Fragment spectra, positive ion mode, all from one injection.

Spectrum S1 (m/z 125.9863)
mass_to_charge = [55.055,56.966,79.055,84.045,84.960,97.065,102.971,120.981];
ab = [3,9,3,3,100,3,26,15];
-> Probably not a sample metabolite as such: calcium adduct ion, CaC3H4NO2+. Eluted at 4.3 min.

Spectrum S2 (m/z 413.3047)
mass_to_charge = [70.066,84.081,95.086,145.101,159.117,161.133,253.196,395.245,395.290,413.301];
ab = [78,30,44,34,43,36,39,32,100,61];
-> Fragments with one fitting formula: 161.133 C12H17+, 159.117 C12H15+, 145.101 C11H13+, 95.086 C7H11+, 84.081 C5H10N+, 70.066 C4H8N+. Possible markers: 84.081 (lysine or pipecolate immonium), 70.066 (proline immonium). Eluted at 4.2 min.

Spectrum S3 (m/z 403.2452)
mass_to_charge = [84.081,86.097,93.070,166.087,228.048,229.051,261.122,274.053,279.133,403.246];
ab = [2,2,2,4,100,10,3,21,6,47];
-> Ion formula probably C22H36NaO5+. This scan alone may not settle the call. Much of the strong signal is not assigned to this ion. Eluted at 4.2 min.

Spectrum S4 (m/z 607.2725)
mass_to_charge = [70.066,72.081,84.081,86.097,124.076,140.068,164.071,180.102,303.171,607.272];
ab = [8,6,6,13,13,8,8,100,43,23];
ion = ["C4H8N+","C4H10N+","C5H10N+","C5H12N+","C7H10NO+","C5H11NNaO2+","C9H10NO2+","C10H14NO2+","C17H23N2O3+","precursor"]
-> Ion formula probably C30H40N4NaO8+. Another ion of the same compound would help confirm this. Eluted at 4.2 min.

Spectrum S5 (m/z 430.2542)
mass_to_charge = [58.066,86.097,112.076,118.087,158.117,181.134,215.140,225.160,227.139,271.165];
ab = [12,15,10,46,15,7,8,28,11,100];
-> Fragments with one fitting formula: 118.087 C5H12NO2+, 112.076 C6H10NO+, 86.097 C5H12N+. Tentative formulas, best first: C20H36N3O7+, score 0.32. Eluted at 4.1 min.

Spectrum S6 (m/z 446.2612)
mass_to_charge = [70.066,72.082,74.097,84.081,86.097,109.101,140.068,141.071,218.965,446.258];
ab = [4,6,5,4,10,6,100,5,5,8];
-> Fragments with one fitting formula: 109.101 C8H13+, 86.097 C5H12N+, 74.097 C4H12N+, 72.082 C4H10N+. Eluted at 4.1 min.

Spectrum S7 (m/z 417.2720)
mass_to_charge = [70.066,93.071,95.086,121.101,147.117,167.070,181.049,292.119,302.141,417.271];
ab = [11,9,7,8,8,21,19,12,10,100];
ion = ["C4H8N+","C7H9+","C7H11+","C9H13+","C11H15+","C9H11O3+","C9H9O4+","","","precursor"]
-> Ion formula probably C22H38N2NaO4+. Another ion of the same compound would help confirm this. Eluted at 4.4 min.

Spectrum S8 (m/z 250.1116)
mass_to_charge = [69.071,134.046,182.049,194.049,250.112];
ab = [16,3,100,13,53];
ion = ["C5H9+","","C6H8N5S+","C7H8N5S+","precursor"]
-> Tentatively N-(3-methylbut-2-enyl)-2-methylsulfanyl-7H-purin-6-amine, CSc1nc(NCC=C(C)C)c2[nH]cnc2n1 (C11H15N5S, [M+H]+). Eluted at 4.2 min.
Structure candidates for C11H15N5S [M+H]+, most likely first: N-(3-methylbut-2-enyl)-2-methylsulfanyl-7H-purin-6-amine, CSc1nc(NCC=C(C)C)c2[nH]cnc2n1, p=0.62; other, p=0.38

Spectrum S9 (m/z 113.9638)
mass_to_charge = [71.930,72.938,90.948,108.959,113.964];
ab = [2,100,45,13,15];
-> Probably not a sample metabolite as such: iron adduct ion, FeC2H4NO+. Eluted at 4.2 min.

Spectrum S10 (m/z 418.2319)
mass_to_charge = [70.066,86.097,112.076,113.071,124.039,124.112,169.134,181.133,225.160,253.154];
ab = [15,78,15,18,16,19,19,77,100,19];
ion = ["C4H8N+","C5H12N+","C6H10NO+","C5H9N2O+","C6H6NO2+","C8H14N+","C9H17N2O+","C10H17N2O+","C12H21N2O2+","C13H21N2O3+"]
-> Ion formula probably C22H32N3O5+. Another ion of the same compound would help confirm this. Eluted at 4.3 min.

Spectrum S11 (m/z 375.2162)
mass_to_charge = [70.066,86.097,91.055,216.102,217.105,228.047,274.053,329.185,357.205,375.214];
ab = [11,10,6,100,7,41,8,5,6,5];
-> Fragments with one fitting formula: 91.055 C7H7+, 86.097 C5H12N+, 70.066 C4H8N+. Eluted at 4.2 min.

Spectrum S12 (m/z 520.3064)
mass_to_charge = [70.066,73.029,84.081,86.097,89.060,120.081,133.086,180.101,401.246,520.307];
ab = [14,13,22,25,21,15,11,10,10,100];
ion = ["C4H8N+","C3H5O2+","C5H10N+","C5H12N+","","C8H10N+","","C10H14NO2+","","precursor"]
-> Ion formula probably C27H47NNaO5S+. This scan alone may not settle the call. Eluted at 4.0 min.

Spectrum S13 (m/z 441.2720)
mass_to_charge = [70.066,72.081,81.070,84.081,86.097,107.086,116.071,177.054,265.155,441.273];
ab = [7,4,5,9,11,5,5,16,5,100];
ion = ["C4H8N+","C4H10N+","C6H9+","C5H10N+","C5H12N+","C8H11+","C5H10NO2+","C10H9O3+","C14H21N2O3+","precursor"]
-> Ion formula probably C24H38N2NaO4+. This scan alone may not settle the call. Eluted at 4.0 min.
Structure candidates for C24H38N2O4 [M+Na]+, most likely first: CCCCCCCCCC(=O)NCCCCNC(=O)C=Cc1ccc(O)c(OC)c1 (in silico), p=0.12; other, p=0.88

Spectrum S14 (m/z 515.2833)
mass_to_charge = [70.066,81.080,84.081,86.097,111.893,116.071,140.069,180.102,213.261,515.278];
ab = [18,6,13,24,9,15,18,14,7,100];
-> Fragments with one fitting formula: 116.071 C5H10NO2+, 86.097 C5H12N+, 84.081 C5H10N+, 70.066 C4H8N+. Possible markers: 86.097 (leucine or isoleucine immonium), 84.081 (lysine or pipecolate immonium), 70.066 (proline immonium). Eluted at 4.0 min.

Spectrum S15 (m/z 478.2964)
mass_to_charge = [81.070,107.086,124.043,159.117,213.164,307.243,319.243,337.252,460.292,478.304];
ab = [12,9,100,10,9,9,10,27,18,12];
ion = ["C6H9+","C8H11+","C3H10NO2S+","C12H15+","C16H21+","C23H31+","C24H31+","C24H33O+","","precursor"]
-> Ion formula probably C27H44NO4S+. Eluted at 4.2 min.

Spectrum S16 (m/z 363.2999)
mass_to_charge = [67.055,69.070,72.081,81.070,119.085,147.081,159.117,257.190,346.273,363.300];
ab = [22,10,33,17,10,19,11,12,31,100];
ion = ["C5H7+","C5H9+","C4H10N+","C6H9+","C9H11+","C10H11O+","C12H15+","","","precursor"]
-> Ion C22H39N2O2+, likely [M+H]+ of C22H38N2O2; structure open. Eluted at 4.4 min.

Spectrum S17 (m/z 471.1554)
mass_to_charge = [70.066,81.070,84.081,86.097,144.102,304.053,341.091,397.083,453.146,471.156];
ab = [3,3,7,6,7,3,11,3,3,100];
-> Mass differences fit H2O to 453.146. Fragments with one fitting formula: 86.097 C5H12N+, 84.081 C5H10N+, 81.070 C6H9+, 70.066 C4H8N+. Possible markers: 86.097 (leucine or isoleucine immonium), 84.081 (lysine or pipecolate immonium), 70.066 (proline immonium). Tentative formulas, best first: C27H23N2O6+, score 0.35; C22H28N2NaO6S+, score 0.10. Eluted at 4.1 min.

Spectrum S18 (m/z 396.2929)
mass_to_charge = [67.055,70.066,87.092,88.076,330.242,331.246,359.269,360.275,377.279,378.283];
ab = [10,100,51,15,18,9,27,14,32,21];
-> Ion formula probably C22H39N2O4+. What was isolated is the M+1 isotope of that ion. Eluted at 4.5 min.

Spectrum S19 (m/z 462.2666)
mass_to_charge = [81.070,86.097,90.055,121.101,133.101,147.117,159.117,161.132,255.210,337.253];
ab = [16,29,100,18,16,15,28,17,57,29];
ion = ["C6H9+","C5H12N+","C3H8NO2+","C9H13+","C10H13+","C11H15+","C12H15+","C12H17+","C19H27+","C24H33O+"]
-> Ion formula probably C26H40NO4S+. Eluted at 4.2 min.
Structure candidates for C26H36O4S [M+NH4]+, most likely first: Cc1ccc(S(=O)(=O)OC2CCC3(C)C(CCC4C5CCC(=O)C5(C)CCC43)C2)cc1, p=0.15; other, p=0.85

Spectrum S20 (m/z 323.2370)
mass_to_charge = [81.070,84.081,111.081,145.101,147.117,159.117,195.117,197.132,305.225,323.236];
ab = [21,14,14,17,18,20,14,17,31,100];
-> Fragments with one fitting formula: 159.117 C12H15+, 147.117 C11H15+, 145.101 C11H13+, 111.081 C7H11O+, 84.081 C5H10N+, 81.070 C6H9+. Possible markers: 84.081 (lysine or pipecolate immonium). Eluted at 4.4 min.

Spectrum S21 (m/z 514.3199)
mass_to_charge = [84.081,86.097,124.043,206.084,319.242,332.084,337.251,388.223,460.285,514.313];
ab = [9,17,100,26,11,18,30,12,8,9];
ion = ["C5H10N+","C5H12N+","C3H10NO2S+","C8H16NO3S+","C24H31+","","","","",""]
-> [M+H]+ of C27H47NO6S; a weak lead is CC(CCC(=O)NCCS(C)(=O)=O)C1CCC2C3C(O)CC4CC(O)CCC4(C)C3CC(O)C12C or something close to it. Eluted at 4.1 min.
Structure candidates for C27H47NO6S [M+H]+, most likely first: CC(CCC(=O)NCCS(C)(=O)=O)C1CCC2C3C(O)CC4CC(O)CCC4(C)C3CC(O)C12C, p=0.25; CC(CCC(=O)NCCS(C)(=O)=O)C1CCC2C3C(O)C(O)C4CC(O)CCC4(C)C3CCC12C (in silico), p=0.06; other, p=0.69

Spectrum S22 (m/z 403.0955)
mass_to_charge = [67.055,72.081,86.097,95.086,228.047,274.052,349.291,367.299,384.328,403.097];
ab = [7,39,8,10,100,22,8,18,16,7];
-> Fragments with one fitting formula: 95.086 C7H11+, 86.097 C5H12N+, 72.081 C4H10N+, 67.055 C5H7+. Tentative formulas, best first: C19H19N2O6S+, score 0.26. Eluted at 4.2 min.

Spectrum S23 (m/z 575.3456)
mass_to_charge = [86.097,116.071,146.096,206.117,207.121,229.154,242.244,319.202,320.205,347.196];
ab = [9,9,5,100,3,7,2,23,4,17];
ion = ["C5H12N+","C5H10NO2+","C10H12N+","C12H16NO2+","","C11H21N2O3+","","C18H27N2O3+","","C19H27N2O4+"]
-> Ion C30H47N4O7+, likely [M+H]+ of C30H46N4O7; structure open. Eluted at 4.5 min.

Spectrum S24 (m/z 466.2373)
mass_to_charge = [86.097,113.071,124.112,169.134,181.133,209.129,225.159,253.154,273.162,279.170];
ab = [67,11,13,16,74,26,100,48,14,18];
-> Fragments with one fitting formula: 169.134 C9H17N2O+, 124.112 C8H14N+, 113.071 C5H9N2O+, 86.097 C5H12N+. Possible markers: 86.097 (leucine or isoleucine immonium). Eluted at 4.1 min.

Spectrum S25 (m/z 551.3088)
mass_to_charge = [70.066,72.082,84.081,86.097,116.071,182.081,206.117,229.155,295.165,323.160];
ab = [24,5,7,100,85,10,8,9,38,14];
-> Fragments with one fitting formula: 116.071 C5H10NO2+, 86.097 C5H12N+, 84.081 C5H10N+, 70.066 C4H8N+. Possible markers: 86.097 (leucine or isoleucine immonium), 70.066 (proline immonium). Eluted at 4.0 min.

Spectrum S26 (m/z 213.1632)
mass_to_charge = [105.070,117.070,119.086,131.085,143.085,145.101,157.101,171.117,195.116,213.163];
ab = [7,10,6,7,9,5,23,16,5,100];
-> Mass differences fit C3H6 to 171.117, C4H8 to 157.101, C5H8 to 145.101. Fragments with one fitting formula: 171.117 C13H15+, 157.101 C12H13+, 145.101 C11H13+, 143.085 C11H11+, 131.085 C10H11+, 119.086 C9H11+, 117.070 C9H9+, 105.070 C8H9+. Eluted at 4.5 min.

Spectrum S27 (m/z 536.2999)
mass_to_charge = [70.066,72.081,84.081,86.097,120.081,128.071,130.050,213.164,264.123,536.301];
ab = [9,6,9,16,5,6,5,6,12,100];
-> Tentative formulas, best first: C32H42NO6+, score 0.84. If C32H42NO6+: fragments: 264.123 C14H18NO4+, 213.164 C16H21+, 130.050 C5H8NO3+, 128.071 C6H10NO2+, 120.081 C8H10N+, 86.097 C5H12N+, 84.081 C5H10N+, 72.081 C4H10N+, 70.066 C4H8N+. Eluted at 4.1 min.

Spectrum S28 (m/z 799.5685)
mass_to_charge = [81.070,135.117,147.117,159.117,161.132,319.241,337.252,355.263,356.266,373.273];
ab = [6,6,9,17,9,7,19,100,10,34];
ion = ["C6H9+","C10H15+","C11H15+","C12H15+","C12H17+","C24H31+","C24H33O+","C24H35O2+","","C24H37O3+"]
-> Ion formula probably C48H79O9+. Another ion of the same compound would help confirm this. Eluted at 4.5 min.

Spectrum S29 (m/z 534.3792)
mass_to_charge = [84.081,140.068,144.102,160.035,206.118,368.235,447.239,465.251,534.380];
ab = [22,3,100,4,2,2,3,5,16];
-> Fragments with one fitting formula: 144.102 C7H14NO2+, 84.081 C5H10N+. Possible markers: 84.081 (lysine or pipecolate immonium). Eluted at 4.5 min.

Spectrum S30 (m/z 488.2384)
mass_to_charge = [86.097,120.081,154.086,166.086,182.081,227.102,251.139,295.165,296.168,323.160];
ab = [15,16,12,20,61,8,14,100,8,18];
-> Fragments with one fitting formula: 120.081 C8H10N+, 86.097 C5H12N+. Possible markers: 120.081 (phenylalanine immonium). Tentative formulas, best first: C25H34N3O7+, score 0.39. Eluted at 4.2 min.

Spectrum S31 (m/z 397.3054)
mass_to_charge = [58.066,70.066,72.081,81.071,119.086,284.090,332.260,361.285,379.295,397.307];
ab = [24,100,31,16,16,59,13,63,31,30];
ion = ["C3H8N+","C4H8N+","C4H10N+","C6H9+","C9H11+","","C21H34NO2+","C22H37N2O2+","C22H39N2O3+","precursor"]
-> Ion C22H41N2O4+, likely [M+H]+ of C22H40N2O4; structure open. Eluted at 4.3 min.

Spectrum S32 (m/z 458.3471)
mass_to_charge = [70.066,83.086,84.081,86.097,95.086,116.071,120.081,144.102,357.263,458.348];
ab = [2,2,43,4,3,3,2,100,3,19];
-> Tentative formulas, best first: C25H48NO6+, score 0.83. If C25H48NO6+: fragment formulas: 144.102 C7H14NO2+, 84.081 C5H10N+. Eluted at 4.1 min.

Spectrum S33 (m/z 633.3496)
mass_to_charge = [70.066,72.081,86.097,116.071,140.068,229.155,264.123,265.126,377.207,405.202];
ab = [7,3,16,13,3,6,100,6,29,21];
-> Fragments with one fitting formula: 116.071 C5H10NO2+, 86.097 C5H12N+, 70.066 C4H8N+. Possible markers: 86.097 (leucine or isoleucine immonium). Eluted at 4.2 min.

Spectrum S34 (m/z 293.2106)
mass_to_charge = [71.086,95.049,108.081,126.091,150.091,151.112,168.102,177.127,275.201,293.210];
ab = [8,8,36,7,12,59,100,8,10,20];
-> Ion formula C18H29O3+; adduct and structure open. Much of the strong signal is not assigned to this ion. Eluted at 4.0 min.

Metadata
Organism or sample type: Rattus norvegicus
Mass spectrometer: Q Exactive
Study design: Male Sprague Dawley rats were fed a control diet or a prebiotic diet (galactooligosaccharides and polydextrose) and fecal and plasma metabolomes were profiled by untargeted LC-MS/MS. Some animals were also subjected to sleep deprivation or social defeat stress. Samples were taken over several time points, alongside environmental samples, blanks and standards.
Treatment: control diet
Strain: Sprague Dawley
Time: time point 1
Extract: methanol-water methanol-water (1:1)
Method: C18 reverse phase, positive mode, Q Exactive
Material: feces
Latitude and longitude as deposited: 42.06 N, 87.67 W
Project: ONR Primary - Stool and Plasma
Tags: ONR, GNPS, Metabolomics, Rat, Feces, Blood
